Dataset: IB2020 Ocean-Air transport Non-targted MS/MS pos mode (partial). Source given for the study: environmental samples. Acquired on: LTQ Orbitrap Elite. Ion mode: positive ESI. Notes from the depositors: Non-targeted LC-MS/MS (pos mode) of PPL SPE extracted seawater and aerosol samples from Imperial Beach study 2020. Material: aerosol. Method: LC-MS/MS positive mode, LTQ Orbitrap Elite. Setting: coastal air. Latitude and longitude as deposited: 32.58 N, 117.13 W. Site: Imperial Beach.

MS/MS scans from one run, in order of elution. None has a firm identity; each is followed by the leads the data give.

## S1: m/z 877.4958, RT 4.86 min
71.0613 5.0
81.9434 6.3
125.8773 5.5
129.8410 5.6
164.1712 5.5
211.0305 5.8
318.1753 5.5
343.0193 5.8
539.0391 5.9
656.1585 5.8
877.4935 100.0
Best ion formula, uncertain: C38H78NaO20+. Another ion of the same compound would help confirm this.

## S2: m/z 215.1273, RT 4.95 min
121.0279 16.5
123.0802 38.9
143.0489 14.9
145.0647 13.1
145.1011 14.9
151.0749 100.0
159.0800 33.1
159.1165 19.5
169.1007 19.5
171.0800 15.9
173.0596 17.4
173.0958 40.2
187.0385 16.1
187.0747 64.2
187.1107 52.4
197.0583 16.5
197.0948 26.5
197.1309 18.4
Best ion formula, uncertain: C11H19O4+. Another ion of the same compound would help confirm this.

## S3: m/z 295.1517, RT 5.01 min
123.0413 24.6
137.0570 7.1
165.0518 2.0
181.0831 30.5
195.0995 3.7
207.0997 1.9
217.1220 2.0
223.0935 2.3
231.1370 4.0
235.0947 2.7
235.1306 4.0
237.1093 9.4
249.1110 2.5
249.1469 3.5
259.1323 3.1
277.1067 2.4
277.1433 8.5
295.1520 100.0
Best ion formula, uncertain: C14H24NaO5+. This scan alone may not settle the call.
Peaks: 295.1520: C14H24NaO5+ (precursor); 237.1093: C11H18NaO4+ loss of C3H6O; 223.0935: C10H16NaO4+ loss of C4H8O; 217.1220: C14H17O2+ loss of H7NaO3; 181.0831: C8H14NaO3+; 165.0518: C7H10NaO3+; 137.0570: C6H10NaO2+; 123.0413: C5H8NaO2+

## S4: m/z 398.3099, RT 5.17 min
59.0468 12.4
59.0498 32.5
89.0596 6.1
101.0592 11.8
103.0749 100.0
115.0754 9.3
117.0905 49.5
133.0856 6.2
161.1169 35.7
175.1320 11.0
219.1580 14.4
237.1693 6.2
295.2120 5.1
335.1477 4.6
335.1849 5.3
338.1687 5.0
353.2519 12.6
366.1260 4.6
C19H44NO7+; most likely C19H40O7 as [M+NH4]+. No structure assigned. Class: Organooxygen compounds.
Peaks: 353.2519: C17H37O7+ loss of C2H7N; 237.1693: C11H25O5+; 175.1320: C9H19O3+; 161.1169: C8H17O3+; 133.0856: C6H13O3+; 117.0905: C6H13O2+; 115.0754: C6H11O2+; 103.0749: C5H11O2+; 101.0592: C5H9O2+; 89.0596: C4H9O2+; 59.0498: C3H7O+

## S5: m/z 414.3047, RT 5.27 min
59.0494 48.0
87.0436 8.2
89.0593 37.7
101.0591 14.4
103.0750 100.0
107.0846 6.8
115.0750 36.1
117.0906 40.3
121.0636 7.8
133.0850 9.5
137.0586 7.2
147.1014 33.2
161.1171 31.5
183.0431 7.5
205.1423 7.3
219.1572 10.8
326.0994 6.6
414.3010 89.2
Small ions: 147.1014 C7H15O3+, 133.0850 C6H13O3+, 117.0906 C6H13O2+, 115.0750 C6H11O2+, 103.0750 C5H11O2+, 101.0591 C5H9O2+, 89.0593 C4H9O2+, 87.0436 C4H7O2+. Commonly read as 89.0593 (polyethylene glycol unit), though other structures fit. No formula scored well. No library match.

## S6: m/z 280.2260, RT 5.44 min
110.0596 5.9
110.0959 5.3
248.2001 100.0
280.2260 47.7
C17H30NO2+; most likely C17H29NO2 as [M+H]+. No structure assigned.
Peaks: 280.2260: C17H30NO2+ (precursor); 248.2001: C16H26NO+ loss of CH4O; 110.0959: C7H12N+; 110.0596: C6H8NO+

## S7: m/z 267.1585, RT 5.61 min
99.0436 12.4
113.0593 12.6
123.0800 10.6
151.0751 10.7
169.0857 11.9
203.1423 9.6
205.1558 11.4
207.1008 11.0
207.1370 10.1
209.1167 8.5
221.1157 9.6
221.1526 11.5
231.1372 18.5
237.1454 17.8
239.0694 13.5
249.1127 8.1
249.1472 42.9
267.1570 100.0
C15H23O4+; most likely C15H22O4 as [M+H]+. No structure assigned.
Peaks: 267.1570: C15H23O4+ (precursor); 249.1472: C15H21O3+ loss of H2O; 231.1372: C15H19O2+ loss of 2 H2O; 221.1526: C14H21O2+ loss of CH2O2; 221.1157: C13H17O3+ loss of C2H6O; 209.1167: C12H17O3+ loss of C3H6O; 207.1370: C13H19O2+ loss of C2H4O2; 207.1008: C12H15O3+ loss of C3H8O; 203.1423: C14H19O+ loss of CH2O2 + H2O; 169.0857: C9H13O3+ loss of C6H10O; 151.0751: C9H11O2+; 123.0800: C8H11O+; 113.0593: C6H9O2+; 99.0436: C5H7O2+
Candidates for C15H22O4 [M+H]+, with the chance of each: CC1=COC2OC3(C)CCC4C(C)CCC1C24OO3, p=0.21; Deoxyartemisinin, CC1CCC2C(C)C(=O)OC3OC4(C)CCC1C32O4, p=0.03; not listed, p=0.76

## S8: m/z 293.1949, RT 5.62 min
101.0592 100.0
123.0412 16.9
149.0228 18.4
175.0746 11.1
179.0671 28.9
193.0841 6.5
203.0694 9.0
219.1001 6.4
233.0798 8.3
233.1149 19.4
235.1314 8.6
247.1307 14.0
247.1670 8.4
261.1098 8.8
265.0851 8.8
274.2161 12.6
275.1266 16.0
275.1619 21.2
Composition C14H29O6+; not identified further.

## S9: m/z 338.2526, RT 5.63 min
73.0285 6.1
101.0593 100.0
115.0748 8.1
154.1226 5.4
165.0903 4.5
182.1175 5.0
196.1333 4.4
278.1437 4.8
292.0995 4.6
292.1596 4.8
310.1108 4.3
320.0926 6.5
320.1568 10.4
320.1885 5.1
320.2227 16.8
Best ion formula, uncertain: C16H36NO6+. Another ion of the same compound would help confirm this.
Peaks: 182.1175: C10H16NO2+; 165.0903: C10H13O2+; 154.1226: C9H16NO+; 115.0748: C6H11O2+; 101.0593: C5H9O2+; 73.0285: C3H5O2+

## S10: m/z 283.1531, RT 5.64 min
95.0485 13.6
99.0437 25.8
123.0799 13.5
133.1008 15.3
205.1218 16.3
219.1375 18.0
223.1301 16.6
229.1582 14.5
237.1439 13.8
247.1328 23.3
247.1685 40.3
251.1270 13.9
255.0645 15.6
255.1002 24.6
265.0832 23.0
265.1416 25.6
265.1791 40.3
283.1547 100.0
C15H23O5+; most likely C15H22O5 as [M+H]+. No structure assigned.
Peaks: 283.1547: C15H23O5+ (precursor); 265.1416: C15H21O4+ loss of H2O; 251.1270: C14H19O4+ loss of CH4O; 247.1328: C15H19O3+ loss of 2 H2O; 219.1375: C14H19O2+ loss of CH2O2 + H2O; 205.1218: C13H17O2+ loss of C2H6O3; 133.1008: C10H13+; 123.0799: C8H11O+; 99.0437: C5H7O2+; 95.0485: C6H7O+

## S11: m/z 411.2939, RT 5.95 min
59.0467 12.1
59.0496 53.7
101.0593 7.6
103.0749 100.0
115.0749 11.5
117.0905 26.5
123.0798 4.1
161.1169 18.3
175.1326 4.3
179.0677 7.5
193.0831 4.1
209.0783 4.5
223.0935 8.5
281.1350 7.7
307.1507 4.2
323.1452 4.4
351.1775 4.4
C20H43O8+; most likely C20H42O8 as [M+H]+. No structure assigned.
Peaks: 175.1326: C9H19O3+; 161.1169: C8H17O3+; 123.0798: C8H11O+; 117.0905: C6H13O2+; 115.0749: C6H11O2+; 103.0749: C5H11O2+; 101.0593: C5H9O2+; 59.0496: C3H7O+

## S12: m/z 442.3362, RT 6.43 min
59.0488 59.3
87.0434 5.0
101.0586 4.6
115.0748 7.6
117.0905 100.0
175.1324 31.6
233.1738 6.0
[M+NH4]+ of C21H44O8, probably PPG (7), CC(O)COC(C)COC(C)COC(C)COC(C)COC(C)COC(C)CO. Class: Organooxygen compounds.
Peaks: 233.1738: C12H25O4+; 175.1324: C9H19O3+; 117.0905: C6H13O2+; 115.0748: C6H11O2+; 101.0586: C5H9O2+; 87.0434: C4H7O2+; 59.0488: C3H7O+
Candidates for C21H44O8 [M+NH4]+, with the chance of each: PPG (7), CC(O)COC(C)COC(C)COC(C)COC(C)COC(C)COC(C)CO, p=0.85; CC(O)COCC(C)OCC(C)OCC(C)OCC(C)OCC(C)OCC(C)O, p=0.03; not listed, p=0.12

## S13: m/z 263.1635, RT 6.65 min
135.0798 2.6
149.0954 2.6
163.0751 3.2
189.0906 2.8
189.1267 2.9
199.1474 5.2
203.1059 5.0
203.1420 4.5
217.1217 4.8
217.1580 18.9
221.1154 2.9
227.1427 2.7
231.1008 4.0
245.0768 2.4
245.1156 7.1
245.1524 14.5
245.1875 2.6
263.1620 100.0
C16H23O3+; most likely C16H22O3 as [M+H]+. No structure assigned.
Peaks: 263.1620: C16H23O3+ (precursor); 245.1524: C16H21O2+ loss of H2O; 227.1427: C16H19O+ loss of 2 H2O; 221.1154: C13H17O3+ loss of C3H6; 217.1580: C15H21O+ loss of CH2O2; 217.1217: C14H17O2+ loss of C2H6O; 203.1420: C14H19O+ loss of C2H4O2; 203.1059: C13H15O2+ loss of C3H8O; 199.1474: C15H19+ loss of CH2O2 + H2O; 189.1267: C13H17O+ loss of C3H6O2; 189.0906: C12H13O2+ loss of C4H10O; 163.0751: C10H11O2+; 149.0954: C10H13O+; 135.0798: C9H11O+

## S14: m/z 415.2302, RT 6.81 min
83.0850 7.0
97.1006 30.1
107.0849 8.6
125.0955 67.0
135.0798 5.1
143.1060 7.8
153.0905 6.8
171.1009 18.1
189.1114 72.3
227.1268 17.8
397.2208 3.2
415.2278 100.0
Candidate ion formulas, none certain: C21H35O8+ 0.72. Under C21H35O8+: fragment formulas: 397.2208 C21H33O7+, 227.1268 C12H19O4+, 189.1114 C9H17O4+, 171.1009 C9H15O3+, 153.0905 C9H13O2+, 143.1060 C8H15O2+, 135.0798 C9H11O+, 125.0955 C8H13O+, 107.0849 C8H11+, 97.1006 C7H13+, 83.0850 C6H11+. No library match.

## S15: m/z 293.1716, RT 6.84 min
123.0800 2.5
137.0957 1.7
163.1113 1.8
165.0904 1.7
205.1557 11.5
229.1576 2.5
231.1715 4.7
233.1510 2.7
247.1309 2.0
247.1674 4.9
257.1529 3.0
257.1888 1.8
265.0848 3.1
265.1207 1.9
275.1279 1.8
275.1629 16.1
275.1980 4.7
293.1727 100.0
Best ion formula, uncertain: C15H26NaO4+. This scan alone may not settle the call.
